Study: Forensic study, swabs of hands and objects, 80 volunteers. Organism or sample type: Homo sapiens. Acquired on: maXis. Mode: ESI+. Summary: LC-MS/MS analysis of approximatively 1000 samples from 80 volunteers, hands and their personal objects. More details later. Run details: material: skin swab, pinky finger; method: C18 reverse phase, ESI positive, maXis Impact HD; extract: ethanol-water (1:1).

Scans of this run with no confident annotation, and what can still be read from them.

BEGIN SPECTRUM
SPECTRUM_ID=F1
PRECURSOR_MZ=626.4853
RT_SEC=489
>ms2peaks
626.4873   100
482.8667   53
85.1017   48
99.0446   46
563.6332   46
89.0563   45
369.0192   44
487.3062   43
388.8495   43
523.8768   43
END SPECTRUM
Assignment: Small ions: 99.0446 C5H7O2+, 85.1017 C6H13+. No confident formula. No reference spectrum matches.

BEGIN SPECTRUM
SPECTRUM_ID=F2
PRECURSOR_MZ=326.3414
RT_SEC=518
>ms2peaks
284.2947   100 [C18H38NO+ (loss of C3H6)]
285.2982   30
110.0701   13
238.8775   10
243.8807   10
183.2196   10
281.8818   10
168.1697   9
307.2459   9
263.8823   8
END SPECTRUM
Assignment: Ion formula probably C21H44NO+. (p = 0.59)

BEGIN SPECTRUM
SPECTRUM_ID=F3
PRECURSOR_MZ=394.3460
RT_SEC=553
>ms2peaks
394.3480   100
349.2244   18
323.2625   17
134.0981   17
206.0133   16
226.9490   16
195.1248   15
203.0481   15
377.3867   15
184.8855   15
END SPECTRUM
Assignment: Ion formula probably C28H44N+. This spectrum alone may not be enough to confirm it. Some main peaks are unassigned, so the spectrum may be mixed.

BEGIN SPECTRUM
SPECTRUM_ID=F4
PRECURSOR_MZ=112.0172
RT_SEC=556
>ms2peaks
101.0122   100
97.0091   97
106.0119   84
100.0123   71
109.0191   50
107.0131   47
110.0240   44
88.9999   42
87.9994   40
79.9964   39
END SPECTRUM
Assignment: No confident formula. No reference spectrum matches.

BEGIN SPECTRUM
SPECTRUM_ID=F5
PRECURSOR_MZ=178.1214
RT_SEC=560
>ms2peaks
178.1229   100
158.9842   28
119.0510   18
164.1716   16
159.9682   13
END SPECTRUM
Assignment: Ion formula probably C11H16NO+. A better scan would help confirm this.

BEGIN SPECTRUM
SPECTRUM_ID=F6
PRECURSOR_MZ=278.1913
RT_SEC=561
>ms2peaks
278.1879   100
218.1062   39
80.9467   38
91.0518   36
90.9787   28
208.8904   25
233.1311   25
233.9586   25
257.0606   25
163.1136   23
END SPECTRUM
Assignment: Ion formula probably C20H24N+. Some main peaks are unassigned, so the spectrum may be mixed.

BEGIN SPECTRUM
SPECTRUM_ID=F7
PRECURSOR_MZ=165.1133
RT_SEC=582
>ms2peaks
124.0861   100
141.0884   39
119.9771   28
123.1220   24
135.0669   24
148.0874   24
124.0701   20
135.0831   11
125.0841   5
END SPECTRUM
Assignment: Losses from the precursor: NH3 to 148.0874. Small ions: 124.0861 C6H10N3+. No confident formula. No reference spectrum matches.
